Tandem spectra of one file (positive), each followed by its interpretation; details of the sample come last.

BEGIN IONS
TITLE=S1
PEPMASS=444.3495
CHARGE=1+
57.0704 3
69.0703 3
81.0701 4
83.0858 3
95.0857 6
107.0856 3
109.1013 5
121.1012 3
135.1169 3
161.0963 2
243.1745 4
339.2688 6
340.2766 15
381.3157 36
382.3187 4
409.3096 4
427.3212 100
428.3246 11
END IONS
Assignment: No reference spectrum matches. Ranked ion formulas (unconfirmed): C28H46NO3+ (90% of fragment height). If C28H46NO3+: fragment formulas: 427.3212 C28H43O3+, 409.3096 C28H41O2+, 381.3157 C27H41O+, 339.2688 C24H35O+, 243.1745 C17H23O+, 109.1013 C8H13+, 95.0857 C7H11+, 81.0701 C6H9+. Retention time: 341 s.

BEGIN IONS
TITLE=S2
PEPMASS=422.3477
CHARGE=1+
57.0704 53 C4H9+
69.0703 16 C5H9+
71.0859 51 C5H11+
73.0288 86 C3H5O2+
81.0701 20 C6H9+
83.0857 16 C6H11+
85.1014 32 C6H13+
87.0443 24 C4H7O2+
89.0599 96
95.0857 24 C7H11+
97.1013 17 C7H13+
109.1013 14 C8H13+
121.1013 13
133.0860 52
163.0967 13 C7H15O4+
195.1229 100 C8H19O5+
223.1178 15 C9H19O6+ loss of C13H29N
377.3266 13 C21H45O5+ loss of CH3NO
END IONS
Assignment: Likely formula C22H44O6 ([M+NH4]+, ion C22H48NO6+). Class: Carboxylic acids and derivatives. This scan alone may not settle the call. Retention time: 343 s.
Chance of each structure for C22H44O6 [M+NH4]+: CCCCCCCCCCCCCOCCOCCOCCOCCOC=O (in silico) (16%); none of these (84%)

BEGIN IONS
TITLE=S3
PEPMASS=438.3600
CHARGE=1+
57.0712 16
69.0712 18
71.0868 15
81.0711 25
83.0867 20
95.0856 34 C7H11+
97.1013 19 C7H13+
99.0441 24 C5H7O2+
107.0856 15 C8H11+
109.1013 29 C8H13+
121.1013 20
135.1169 15 C10H15+
221.1539 19 C14H21O2+
235.1695 30 C15H23O2+
375.3263 94 C25H43O2+ loss of CH5NO2
385.3104 100 C26H41O2+ loss of 2 H2O + NH3
403.3207 68 C26H43O3+ loss of H2O + NH3
421.3354 23
END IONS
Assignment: Likely formula C26H44O4 ([M+NH4]+, ion C26H48NO4+). This scan alone may not settle the call. Retention time: 345 s.

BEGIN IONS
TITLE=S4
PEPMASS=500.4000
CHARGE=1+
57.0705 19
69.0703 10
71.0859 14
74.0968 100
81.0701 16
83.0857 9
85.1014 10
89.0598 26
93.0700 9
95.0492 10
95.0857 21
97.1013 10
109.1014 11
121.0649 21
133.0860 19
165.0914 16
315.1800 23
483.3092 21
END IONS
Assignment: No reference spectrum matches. No confident formula. Low-mass fragments fit 109.1014 C8H13+, 97.1013 C7H13+, 95.0857 C7H11+, 93.0700 C7H9+, 89.0598 C4H9O2+, 85.1014 C6H13+, 83.0857 C6H11+, 81.0701 C6H9+, 74.0968 C4H12N+, 71.0859 C5H11+, 69.0703 C5H9+, 57.0705 C4H9+. Commonly read as 89.0598 (polyethylene glycol unit), though other structures fit. Retention time: 341 s.

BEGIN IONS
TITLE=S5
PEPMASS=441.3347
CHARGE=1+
69.0703 6 C5H9+
81.0701 8 C6H9+
83.0858 5 C6H11+
87.0442 6 C4H7O2+
95.0856 12 C7H11+
107.0855 5 C8H11+
109.1013 9 C8H13+
121.1013 7
123.1168 5 C9H15+
135.1168 5 C10H15+
175.1118 4 C12H15O+
285.1847 12 C19H25O2+ loss of C10H20O
340.2767 4
341.2838 4 C24H37O+ loss of C5H8O2
353.2847 4 C25H37O+ loss of C4H8O2
423.3260 100 C29H43O2+ loss of H2O
424.3286 12
441.3356 23 C29H45O3+ (precursor)
END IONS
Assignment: Likely formula C29H44O3 ([M+H]+, ion C29H45O3+). Retention time: 344 s.

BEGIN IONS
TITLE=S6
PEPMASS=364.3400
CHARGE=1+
57.0704 24 C4H9+
67.0546 2
69.0702 5 C5H9+
71.0495 3
71.0859 25 C5H11+
81.0701 5 C6H9+
83.0857 5 C6H11+
85.1013 16 C6H13+
89.0598 100
95.0856 7 C7H11+
97.1013 5 C7H13+
107.0704 8 C4H11O3+
109.1013 4 C8H13+
111.1169 2
123.1171 3
133.0860 21
151.0966 71 C6H15O4+
347.3183 8
END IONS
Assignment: Tentatively 2-[2-(2-tetradecoxyethoxy)ethoxy]ethanol, CCCCCCCCCCCCCCOCCOCCOCCO or a related isomer (C20H42O4, [M+NH4]+). Class: Organooxygen compounds. Retention time: 344 s.
Chance of each structure for C20H42O4 [M+NH4]+: 2-[2-(2-tetradecoxyethoxy)ethoxy]ethanol, CCCCCCCCCCCCCCOCCOCCOCCO (58%); none of these (42%)

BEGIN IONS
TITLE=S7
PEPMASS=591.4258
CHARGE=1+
57.0704 1
69.0703 2
71.0859 2
81.0701 16 C6H9+
85.0286 2
85.1013 1
93.0700 2
95.0856 3
107.0492 3
107.0856 2
109.1013 2
121.1012 2
135.1169 2
157.1014 3
163.1483 2
411.3626 100 C29H47O+ loss of C6H12O6
412.3659 11
429.3732 6 C29H49O2+ loss of C6H10O5
END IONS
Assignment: Tentatively CCC(CCC(C)C1CCC2C3C(=O)C=C4CC(OC5OC(CO)C(O)C(O)C5O)CCC4(C)C3CCC12C)C(C)C or a related isomer (C35H58O7, [M+H]+). Class: Steroids and steroid derivatives. Retention time: 343 s.
Chance of each structure for C35H58O7 [M+H]+: CCC(CCC(C)C1CCC2C3C(=O)C=C4CC(OC5OC(CO)C(O)C(O)C5O)CCC4(C)C3CCC12C)C(C)C (67%); none of these (33%)

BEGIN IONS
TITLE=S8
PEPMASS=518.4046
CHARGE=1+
57.0704 17 C4H9+
67.0546 8 C5H7+
71.0859 16 C5H11+
81.0701 12 C6H9+
83.0857 16 C6H11+
85.1013 10 C6H13+
95.0856 15 C7H11+
97.1013 40 C7H13+
107.0856 10 C8H11+
109.1013 9 C8H13+
125.0961 51
171.1017 12 C9H15O3+
189.1122 46 C9H17O4+
227.1281 100 C12H19O4+
245.1384 51 C12H21O5+
313.2732 60 C19H37O3+
314.2767 8
483.3682 67 C28H51O6+ loss of H2O + NH3
END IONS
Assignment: Ion formula probably C28H56NO7+. Retention time: 347 s.

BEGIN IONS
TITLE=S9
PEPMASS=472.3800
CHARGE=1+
81.0701 9 C6H9+
95.0856 12 C7H11+
107.0857 6 C8H11+
109.1013 9 C8H13+
121.1013 8
123.1169 6 C9H15+
339.2686 10 C24H35O+ loss of C6H15NO2
340.2756 15 C24H36O+•
369.3160 11 C26H41O+ loss of C4H9NO2
370.3197 7
381.3158 37 C27H41O+ loss of C3H9NO2
382.3191 5
411.3264 33 C28H43O2+ loss of C2H7NO
412.3297 22
427.3211 100 C28H43O3+ loss of C2H7N
428.3243 16
453.3374 9
454.3401 7
END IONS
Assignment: Ion formula probably C30H50NO3+. Retention time: 341 s.

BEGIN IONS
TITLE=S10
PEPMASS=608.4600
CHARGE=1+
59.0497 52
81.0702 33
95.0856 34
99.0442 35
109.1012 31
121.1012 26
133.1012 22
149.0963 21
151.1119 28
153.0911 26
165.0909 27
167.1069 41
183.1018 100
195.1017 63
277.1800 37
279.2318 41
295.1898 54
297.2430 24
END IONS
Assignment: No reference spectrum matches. No confident formula. Low-mass fragments fit 109.1012 C8H13+, 95.0856 C7H11+, 81.0702 C6H9+, 59.0497 C3H7O+. Retention time: 345 s.

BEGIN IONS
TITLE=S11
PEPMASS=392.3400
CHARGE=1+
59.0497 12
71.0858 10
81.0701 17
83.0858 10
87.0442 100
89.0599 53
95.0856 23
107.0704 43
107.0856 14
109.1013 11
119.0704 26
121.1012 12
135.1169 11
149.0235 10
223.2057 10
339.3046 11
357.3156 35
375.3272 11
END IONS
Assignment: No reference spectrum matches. No confident formula. Low-mass fragments fit 135.1169 C10H15+, 119.0704 C5H11O3+, 109.1013 C8H13+, 107.0856 C8H11+, 107.0704 C4H11O3+, 95.0856 C7H11+, 89.0599 C4H9O2+, 87.0442 C4H7O2+, 83.0858 C6H11+, 81.0701 C6H9+, 71.0858 C5H11+, 59.0497 C3H7O+. Commonly read as 89.0599 (polyethylene glycol unit), though other structures fit. Retention time: 348 s.

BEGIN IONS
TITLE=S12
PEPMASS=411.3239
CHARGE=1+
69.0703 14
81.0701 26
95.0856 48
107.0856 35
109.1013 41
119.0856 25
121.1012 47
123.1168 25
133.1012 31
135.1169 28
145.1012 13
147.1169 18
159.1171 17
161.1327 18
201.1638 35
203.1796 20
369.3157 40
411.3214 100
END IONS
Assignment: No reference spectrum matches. Ranked ion formulas (unconfirmed): C28H43O2+ (100% of fragment height); C23H43N2O4+ (94% of fragment height). If C28H43O2+: fragment formulas: 369.3157 C26H41O+, 203.1796 C15H23+, 201.1638 C15H21+, 161.1327 C12H17+, 159.1171 C12H15+, 147.1169 C11H15+, 145.1012 C11H13+, 135.1169 C10H15+, 123.1168 C9H15+, 119.0856 C9H11+, 109.1013 C8H13+, 107.0856 C8H11+, 95.0856 C7H11+, 81.0701 C6H9+, 69.0703 C5H9+. Retention time: 348 s.

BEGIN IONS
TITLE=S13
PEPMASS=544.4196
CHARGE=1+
55.0548 11 C4H7+
67.0546 15 C5H7+
69.0702 17 C5H9+
81.0701 24 C6H9+
83.0857 22 C6H11+
95.0492 18 C6H7O+
95.0856 23 C7H11+
97.1013 44 C7H13+
107.0856 15 C8H11+
109.1012 14 C8H13+
121.1011 12
123.0804 12
125.0961 55
189.1122 50 C9H17O4+
227.1281 100 C12H19O4+
245.1385 60 C12H21O5+
339.2897 63 C21H39O3+
509.3838 48 C30H53O6+ loss of H2O + NH3
END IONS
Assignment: Ion formula probably C30H58NO7+. Retention time: 348 s.

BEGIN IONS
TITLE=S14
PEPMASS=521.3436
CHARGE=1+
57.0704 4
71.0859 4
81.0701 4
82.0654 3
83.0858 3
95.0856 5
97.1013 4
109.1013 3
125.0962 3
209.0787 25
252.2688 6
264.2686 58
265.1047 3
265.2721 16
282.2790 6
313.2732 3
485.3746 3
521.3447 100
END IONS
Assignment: Composition C28H50NaO7+; not identified further. Another ion of the same compound would help confirm this. Retention time: 347 s.

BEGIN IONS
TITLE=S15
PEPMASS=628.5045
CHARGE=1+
57.0704 10 C4H9+
71.0859 11 C5H11+
81.0701 10 C6H9+
85.1014 8 C6H13+
87.0442 7 C4H7O2+
89.0598 100 C4H9O2+
93.0700 6 C7H9+
95.0856 10 C7H11+
97.1013 6 C7H13+
99.0442 6 C5H7O2+
107.0855 6 C8H11+
109.1012 8 C8H13+
133.0860 67
149.0963 6 C10H13O+
167.1069 6 C10H15O2+
177.1124 18 C8H17O4+
293.1750 8 C17H25O4+
415.2542 12 C18H39O10+
END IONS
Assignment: Tentatively CCCCCCCCCCCCCCOCCOCCOCCOCCOCCOCCOCCOCCOCCO or a related isomer (C32H66O10, [M+NH4]+). Class: Organooxygen compounds. Retention time: 341 s.
Chance of each structure for C32H66O10 [M+NH4]+: CCCCCCCCCCCCCCOCCOCCOCCOCCOCCOCCOCCOCCOCCO (58%); none of these (42%)

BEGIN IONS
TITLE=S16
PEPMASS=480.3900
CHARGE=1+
57.0705 56 C4H9+
67.0547 34 C5H7+
69.0703 38 C5H9+
71.0859 53 C5H11+
81.0701 88 C6H9+
83.0857 45 C6H11+
87.0442 42 C4H7O2+
89.0599 68
95.0856 100 C7H11+
97.1013 35 C7H13+
109.1014 58 C8H13+
121.0863 45
121.1010 47
131.0703 33 C6H11O3+
133.0862 54
135.1166 31 C10H15+
403.3583 38
439.3188 46
END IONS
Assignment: Likely formula C25H50O7 ([M+NH4]+, ion C25H54NO7+). This scan alone may not settle the call. Retention time: 349 s.

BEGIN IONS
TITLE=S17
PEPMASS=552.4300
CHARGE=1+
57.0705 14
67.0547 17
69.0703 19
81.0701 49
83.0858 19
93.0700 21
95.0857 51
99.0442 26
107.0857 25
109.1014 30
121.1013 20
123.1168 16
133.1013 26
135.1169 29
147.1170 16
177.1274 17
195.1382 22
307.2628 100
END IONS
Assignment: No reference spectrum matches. No confident formula. Low-mass fragments fit 147.1170 C11H15+, 135.1169 C10H15+, 123.1168 C9H15+, 109.1014 C8H13+, 107.0857 C8H11+, 95.0857 C7H11+, 93.0700 C7H9+, 83.0858 C6H11+, 81.0701 C6H9+, 69.0703 C5H9+, 67.0547 C5H7+, 57.0705 C4H9+. Retention time: 346 s.

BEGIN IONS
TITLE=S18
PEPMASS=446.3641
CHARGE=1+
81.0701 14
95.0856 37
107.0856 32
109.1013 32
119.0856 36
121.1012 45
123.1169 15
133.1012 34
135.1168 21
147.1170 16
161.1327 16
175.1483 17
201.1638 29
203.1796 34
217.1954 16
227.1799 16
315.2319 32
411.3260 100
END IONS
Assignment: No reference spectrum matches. Ranked ion formulas (unconfirmed): C28H48NO3+ (97% of fragment height). If right, neutral C28H47NO3, [M+H]+. If C28H48NO3+: fragments: 411.3260 C28H43O2+, 315.2319 C21H31O2+, 227.1799 C17H23+, 217.1954 C16H25+, 203.1796 C15H23+, 201.1638 C15H21+, 175.1483 C13H19+, 161.1327 C12H17+, 147.1170 C11H15+, 135.1168 C10H15+, 123.1169 C9H15+, 119.0856 C9H11+, 109.1013 C8H13+, 107.0856 C8H11+, 95.0856 C7H11+, 81.0701 C6H9+. Mass differences fit H2O + NH3 to 411.3260. Retention time: 348 s.

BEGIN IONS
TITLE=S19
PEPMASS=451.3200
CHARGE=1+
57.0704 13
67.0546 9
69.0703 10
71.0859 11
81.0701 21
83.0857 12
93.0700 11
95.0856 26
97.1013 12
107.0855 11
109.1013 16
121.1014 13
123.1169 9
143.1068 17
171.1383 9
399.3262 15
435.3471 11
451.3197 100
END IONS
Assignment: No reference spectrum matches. Ranked ion formulas (unconfirmed): C30H43O3+ (95% of fragment height). If C30H43O3+: fragments: 171.1383 C10H19O2+, 143.1068 C8H15O2+, 123.1169 C9H15+, 109.1013 C8H13+, 107.0855 C8H11+, 97.1013 C7H13+, 95.0856 C7H11+, 93.0700 C7H9+, 83.0857 C6H11+, 81.0701 C6H9+, 71.0859 C5H11+, 69.0703 C5H9+, 67.0546 C5H7+, 57.0704 C4H9+. Retention time: 349 s.

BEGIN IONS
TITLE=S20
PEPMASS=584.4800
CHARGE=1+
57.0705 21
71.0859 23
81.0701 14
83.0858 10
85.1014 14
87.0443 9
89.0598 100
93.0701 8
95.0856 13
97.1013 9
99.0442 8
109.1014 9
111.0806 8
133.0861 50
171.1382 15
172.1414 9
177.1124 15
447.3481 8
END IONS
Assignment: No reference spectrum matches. No confident formula. Low-mass fragments fit 109.1014 C8H13+, 97.1013 C7H13+, 95.0856 C7H11+, 93.0701 C7H9+, 89.0598 C4H9O2+, 87.0443 C4H7O2+, 85.1014 C6H13+, 83.0858 C6H11+, 81.0701 C6H9+, 71.0859 C5H11+, 57.0705 C4H9+. Commonly read as 89.0598 (polyethylene glycol unit), though other structures fit. Retention time: 343 s.

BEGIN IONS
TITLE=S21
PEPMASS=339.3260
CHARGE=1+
55.0548 25 C4H7+
57.0704 100 C4H9+
67.0547 30 C5H7+
69.0703 70 C5H9+
71.0859 77 C5H11+
81.0701 66 C6H9+
83.0858 66 C6H11+
85.1014 57 C6H13+
93.0700 28 C7H9+
95.0857 74 C7H11+
97.0649 33 C6H9O+
97.1013 60 C7H13+
107.0856 32 C8H11+
109.1014 51 C8H13+
121.1013 46
135.1169 48 C10H15+
149.1328 31 C11H17+ loss of C11H26O2
303.3037 27 C22H39+ loss of 2 H2O
END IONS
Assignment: Tentatively 8-hydroxydocosanoic acid, CCCCCCCCCCCCCCC(O)CCCCCCC(=O)O or a related isomer (C22H44O3, [M+H-H2O]+). Class: Fatty Acyls. Retention time: 345 s.

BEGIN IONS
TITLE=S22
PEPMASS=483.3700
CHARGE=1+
55.0548 21 C4H7+
57.0704 43 C4H9+
67.0546 21 C5H7+
69.0703 21 C5H9+
71.0859 38 C5H11+
81.0701 48 C6H9+
83.0857 41 C6H11+
85.0286 25 C4H5O2+
85.1013 28 C6H13+
93.0700 16 C7H9+
95.0856 48 C7H11+
97.1013 84 C7H13+
107.0855 22 C8H11+
109.1013 27 C8H13+
125.0962 75
189.1122 55 C9H17O4+
227.1281 26 C12H19O4+
483.3705 100 C28H51O6+ (precursor)
END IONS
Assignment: Ion formula probably C28H51O6+. May be an in-source fragment. Retention time: 348 s.

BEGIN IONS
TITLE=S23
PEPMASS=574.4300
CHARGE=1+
57.0704 25 C4H9+
71.0858 20 C5H11+
81.0701 22 C6H9+
95.0856 23 C7H11+
109.1012 23 C8H13+
111.0441 27 C6H7O2+
121.1011 18
135.1169 17 C10H15+
153.1275 18 C10H17O+
163.1119 47 C11H15O+
181.1224 49 C11H17O2+
191.1067 48 C12H15O2+
227.1280 62 C12H19O4+
245.1384 17 C12H21O5+
283.1538 85 C15H23O5+
301.1639 37 C15H25O6+
313.2732 100 C19H37O3+
539.3945 64 C31H55O7+ loss of H2O + NH3
END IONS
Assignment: Ion formula probably C31H60NO8+. Retention time: 347 s.

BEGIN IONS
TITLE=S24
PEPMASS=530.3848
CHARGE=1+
81.0701 42 C6H9+
83.0857 68 C6H11+
95.0856 71 C7H11+
97.1013 50 C7H13+
109.1013 48 C8H13+
125.0962 71
175.0969 40 C8H15O4+
185.1326 39 C14H17+
189.1122 60 C9H17O4+
191.1795 100 C14H23+
203.1434 43 C14H19O+
213.1122 72 C11H17O4+
227.1279 43 C12H19O4+
339.2897 39 C21H39O3+ loss of C11H13NO2
369.2278 52
453.3369 46 C30H45O3+ loss of C2H7NO2
495.3686 73 C32H49NO3+•
513.3439 42
END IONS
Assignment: Composition C32H52NO5+; not identified further. This scan alone may not settle the call. Retention time: 346 s.

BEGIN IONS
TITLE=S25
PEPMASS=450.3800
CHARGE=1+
57.0704 10 C4H9+
69.0703 7 C5H9+
71.0859 13 C5H11+
81.0701 12 C6H9+
83.0857 7 C6H11+
85.1014 5 C6H13+
89.0598 6
93.0700 6 C7H9+
95.0856 15 C7H11+
97.1012 6 C7H13+
109.1013 13 C8H13+
121.1013 7
123.1170 5 C9H15+
127.1117 8 C8H15O+
135.1168 6 C10H15+
143.1068 100 C8H15O2+
171.1382 56 C10H19O2+
283.2629 73
END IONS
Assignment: Ion formula probably C24H52NO6+. Retention time: 348 s.
Chance of each structure for C24H48O6 [M+NH4]+: 2-[2-[2-(2-decoxyethoxy)ethoxy]ethoxy]ethyl hexanoate, CCCCCCCCCCOCCOCCOCCOCCOC(=O)CCCCC (38%); none of these (62%)

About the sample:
Species: Homo sapiens
MS platform: Q Exactive
Run details: clinical group: healthy; extract: ethanol-water (9:1); material: nasal cavity; method: C18 positive ESI, Q Exactive
Study: Amerindians UrbanizationGradient
